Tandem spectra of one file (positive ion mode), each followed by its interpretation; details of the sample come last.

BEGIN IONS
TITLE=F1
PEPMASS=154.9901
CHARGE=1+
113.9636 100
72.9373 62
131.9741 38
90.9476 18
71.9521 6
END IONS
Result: Likely inorganic or metal-containing ion. Retention 3.3 min.

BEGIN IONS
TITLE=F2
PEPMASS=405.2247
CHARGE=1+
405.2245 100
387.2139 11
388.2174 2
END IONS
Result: C21H34NaO6+; most likely C21H34O6 as [M+Na]+. No structure assigned. Retention 3.1 min.
Peak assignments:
- 387.2139 C21H32NaO5+ (loss of H2O)
- 405.2245 C21H34NaO6+ (precursor)
Chance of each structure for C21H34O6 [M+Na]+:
- Sarcostin, CC(O)C1(O)CCC2(O)C3(O)CC=C4CC(O)CCC4(C)C3CC(O)C12C, p=0.16
- CC(O)C1(O)CCC2(O)C3CC=C4CC(O)CCC4(C)C3C(O)C2(O)C1C, p=0.03
- none of these, p=0.81

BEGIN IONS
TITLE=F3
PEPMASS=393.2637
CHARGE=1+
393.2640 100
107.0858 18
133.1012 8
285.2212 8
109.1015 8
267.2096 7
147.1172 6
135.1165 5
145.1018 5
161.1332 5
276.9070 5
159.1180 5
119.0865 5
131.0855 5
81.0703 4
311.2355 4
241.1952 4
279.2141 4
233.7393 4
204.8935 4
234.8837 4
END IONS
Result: Best ion formula, uncertain: C23H37O5+. Retention 3.1 min.
Peak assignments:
- 81.0703 C6H9+
- 107.0858 C8H11+
- 109.1015 C8H13+
- 119.0865 C9H11+
- 131.0855 C10H11+
- 133.1012 C10H13+
- 135.1165 C10H15+
- 145.1018 C11H13+
- 147.1172 C11H15+
- 161.1332 C12H17+
- 241.1952 C18H25+ (loss of C5H12O5)
- 267.2096 C20H27+ (loss of C3H10O5)
- 285.2212 C20H29O+ (loss of C3H8O4)
- 311.2355 C22H31O+ (loss of CH6O4)
- 393.2640 C23H37O5+ (precursor)
Chance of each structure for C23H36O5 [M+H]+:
- C=C1CCC2C(C)(C(=O)OC)CCCC2(C)C1CCC(=O)C=CC(OC)OC, p=0.13
- CC(=O)OC1CCC2(C)C(C1)CC(O)C1C2CCC2(C)C1CCC21OCCO1, p=0.06
- CC12CCC(O)CC1CC1(OCCO1)C1C2CCC2(C)C1CCC21OCCO1, p=0.05
- none of these, p=0.76

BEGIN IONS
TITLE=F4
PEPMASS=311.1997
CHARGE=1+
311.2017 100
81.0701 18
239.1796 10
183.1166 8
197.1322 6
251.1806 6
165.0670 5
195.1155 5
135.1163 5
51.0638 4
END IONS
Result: Best ion formula, uncertain: C21H27O2+. Retention 3.0 min.
Peak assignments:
- 81.0701 C6H9+
- 135.1163 C10H15+ (loss of C11H12O2)
- 183.1166 C14H15+ (loss of C7H12O2)
- 197.1322 C15H17+ (loss of C6H10O2)
- 239.1796 C18H23+ (loss of C3H4O2)
- 311.2017 C21H27O2+ (precursor)
Chance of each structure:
- CC(=O)OC1CCCCC1c1c(C(C)C)ccc2ccccc12 as [M+H]+, p=0.17
- [(1S,2S)-2-(2-propylnaphthalen-1-yl)cyclohexyl] acetate, CCCc1ccc2ccccc2c1C1CCCCC1OC(C)=O as [M+H]+, p=0.08
- Methyl 7,15-dihydroxydehydroabietate, COC(=O)C1(C)CCCC2(C)c3ccc(C(C)(C)O)cc3C(O)CC12 as [M+H-2H2O]+, p=0.05
- none of these, p=0.70

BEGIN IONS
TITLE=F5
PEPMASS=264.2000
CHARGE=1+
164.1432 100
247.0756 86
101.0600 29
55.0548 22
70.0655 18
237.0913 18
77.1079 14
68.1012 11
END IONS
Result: Low-mass fragments fit 55.0548 C4H7+. Retention 3.2 min.

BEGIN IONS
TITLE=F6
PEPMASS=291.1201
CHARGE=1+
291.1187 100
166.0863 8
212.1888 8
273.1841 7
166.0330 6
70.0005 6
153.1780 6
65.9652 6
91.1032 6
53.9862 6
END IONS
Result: Composition C14H20NaO5+; not identified further. This scan alone may not settle the call. Retention 3.2 min.

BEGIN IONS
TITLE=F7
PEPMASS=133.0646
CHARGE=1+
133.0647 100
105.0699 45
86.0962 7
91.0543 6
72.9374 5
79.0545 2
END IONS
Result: Precursor loses CO to 105.0699, C2H2O to 91.0543. Low-mass fragments fit 105.0699 C8H9+, 91.0543 C7H7+, 86.0962 C5H12N+. Often a marker: 86.0962 (leucine or isoleucine immonium); isomers are possible. Retention 3.2 min.

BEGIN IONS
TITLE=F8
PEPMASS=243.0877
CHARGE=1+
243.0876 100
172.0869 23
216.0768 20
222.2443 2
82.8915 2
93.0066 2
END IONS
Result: [M+H]+ of C12H10N4O2; best candidate, uncertain: lumichrome, Cc1cc2nc3[nH]c(=O)[nH]c(=O)c3nc2cc1C. Class: Pteridines and derivatives. Retention 3.2 min.
Peak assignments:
- 172.0869 C10H10N3+ (loss of C2HNO2)
- 216.0768 C11H10N3O2+ (loss of HCN)
- 243.0876 C12H11N4O2+ (precursor)
Chance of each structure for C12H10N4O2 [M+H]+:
- lumichrome, Cc1cc2nc3[nH]c(=O)[nH]c(=O)c3nc2cc1C, p=0.63
- Cc1cc(C)c2nc3c(=O)[nH][nH]c(=O)c3nc2c1, p=0.06
- 6,9-dimethyl-1H-benzo[g]pteridine-2,4-dione, Cc1ccc(C)c2nc3c(=O)[nH]c(=O)[nH]c3nc12, p=0.05
- 7,9-dimethyl-1H-benzo[g]pteridine-2,4-dione, Cc1cc(C)c2nc3[nH]c(=O)[nH]c(=O)c3nc2c1, p=0.04
- none of these, p=0.22

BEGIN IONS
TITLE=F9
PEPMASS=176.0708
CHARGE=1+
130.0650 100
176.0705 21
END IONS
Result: [M+H]+ of C10H9NO2, probably Indole-3-acetic acid, O=C(O)Cc1c[nH]c2ccccc12. Class: Indoles and derivatives. Retention 3.2 min.
Peak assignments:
- 130.0650 C9H8N+ indolylmethyl (quinolinium)
- 176.0705 C10H10NO2+ (precursor)
Chance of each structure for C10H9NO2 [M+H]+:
- Indole-3-acetic acid, O=C(O)Cc1c[nH]c2ccccc12, p=0.76
- none of these, p=0.24

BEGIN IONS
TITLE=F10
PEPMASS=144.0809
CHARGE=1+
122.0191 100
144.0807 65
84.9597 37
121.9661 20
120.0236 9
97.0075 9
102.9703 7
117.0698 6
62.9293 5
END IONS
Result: Best ion formula, uncertain: C10H10N+. Another ion of the same compound would help confirm this. Much of the strong signal is not assigned to this ion. Retention 3.1 min.

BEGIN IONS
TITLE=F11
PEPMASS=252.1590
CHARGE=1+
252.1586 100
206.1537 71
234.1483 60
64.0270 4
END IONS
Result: C14H22NO3+; most likely C14H21NO3 as [M+H]+. No structure assigned. Retention 3.0 min.
Peak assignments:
- 206.1537 C13H20NO+ (loss of CH2O2)
- 234.1483 C14H20NO2+ (loss of H2O)
- 252.1586 C14H22NO3+ (precursor)
Chance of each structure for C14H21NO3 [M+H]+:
- CCN1C(=O)C2C3CC4C(OC1(C(C)C)C42)C3O, p=0.07
- O=C(O)C1CCC1C(=O)N1CC2CCCCC2C1, p=0.06
- CCCCN1CCC2C=CCC(C(=O)O)C2C1=O, p=0.04
- none of these, p=0.83

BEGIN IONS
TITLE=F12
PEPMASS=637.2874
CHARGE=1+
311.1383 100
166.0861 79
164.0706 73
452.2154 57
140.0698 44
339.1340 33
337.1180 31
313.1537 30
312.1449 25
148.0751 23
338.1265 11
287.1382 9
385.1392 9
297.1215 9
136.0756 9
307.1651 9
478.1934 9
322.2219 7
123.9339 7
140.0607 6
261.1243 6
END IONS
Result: Best ion formula, uncertain: C33H41N4O9+. This scan alone may not settle the call. Retention 3.1 min.
Peak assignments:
- 136.0756 C8H10NO+
- 140.0698 C7H10NO2+
- 148.0751 C9H10NO+
- 164.0706 C9H10NO2+
- 166.0861 C9H12NO2+
- 261.1243 C14H17N2O3+
- 287.1382 C16H19N2O3+
- 307.1651 C16H23N2O4+
- 311.1383 C18H19N2O3+
- 312.1449 C15H22NO6+
- 313.1537 C18H21N2O3+
- 322.2219 C15H32NO6+
- 337.1180 C19H17N2O4+
- 338.1265 C19H18N2O4+•
- 339.1340 C19H19N2O4+
- 385.1392 C20H21N2O6+
- 452.2154 C22H32N2O8+•

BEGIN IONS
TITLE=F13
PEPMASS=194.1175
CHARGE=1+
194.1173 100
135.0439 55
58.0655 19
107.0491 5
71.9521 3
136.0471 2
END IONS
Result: [M]+ of C11H16NO2; best candidate, uncertain: (4-carboxyphenyl)methyl-trimethylazanium, C[N+](C)(C)Cc1ccc(C(=O)O)cc1. Retention 3.1 min.
Peak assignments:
- 58.0655 C3H8N+ (loss of C8H8O2)
- 107.0491 C7H7O+ (loss of C4H9NO)
- 135.0439 C8H7O2+ (loss of C3H9N)
- 194.1173 C11H16NO2+ (precursor)
Chance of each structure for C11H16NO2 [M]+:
- (4-carboxyphenyl)methyl-trimethylazanium, C[N+](C)(C)Cc1ccc(C(=O)O)cc1, p=0.58
- (3-carboxyphenyl)methyl-trimethylazanium, C[N+](C)(C)Cc1cccc(C(=O)O)c1, p=0.06
- none of these, p=0.36

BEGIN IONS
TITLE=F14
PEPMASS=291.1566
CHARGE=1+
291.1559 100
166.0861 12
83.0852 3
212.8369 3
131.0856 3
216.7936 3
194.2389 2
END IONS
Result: Best ion formula, uncertain: C15H24NaO4+. This scan alone may not settle the call. Retention 3.1 min.

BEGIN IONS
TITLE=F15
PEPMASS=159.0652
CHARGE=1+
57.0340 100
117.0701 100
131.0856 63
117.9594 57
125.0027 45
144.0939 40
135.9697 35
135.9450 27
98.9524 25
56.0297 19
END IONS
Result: Best ion formula, uncertain: C7H11O4+. This scan alone may not settle the call. Retention 3.0 min.

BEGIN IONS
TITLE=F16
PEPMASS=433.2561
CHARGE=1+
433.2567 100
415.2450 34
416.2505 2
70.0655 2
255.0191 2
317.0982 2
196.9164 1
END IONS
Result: [M+Na]+ of C23H38O6; best candidate, uncertain: ornoprostil, CCCCC(C)CC(O)C=CC1C(O)CC(=O)C1CC(=O)CCCCC(=O)OC. Retention 3.1 min.
Peak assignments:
- 415.2450 C23H36NaO5+ (loss of H2O)
- 433.2567 C23H38NaO6+ (precursor)
Chance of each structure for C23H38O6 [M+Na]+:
- ornoprostil, CCCCC(C)CC(O)C=CC1C(O)CC(=O)C1CC(=O)CCCCC(=O)OC, p=0.53
- none of these, p=0.47

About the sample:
Sample origin: Rattus
Instrument: Q Exactive
Preparation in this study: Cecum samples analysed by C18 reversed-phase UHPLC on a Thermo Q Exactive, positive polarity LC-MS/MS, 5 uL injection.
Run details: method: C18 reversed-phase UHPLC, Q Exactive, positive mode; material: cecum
Dataset: SEED - Rat Cecum
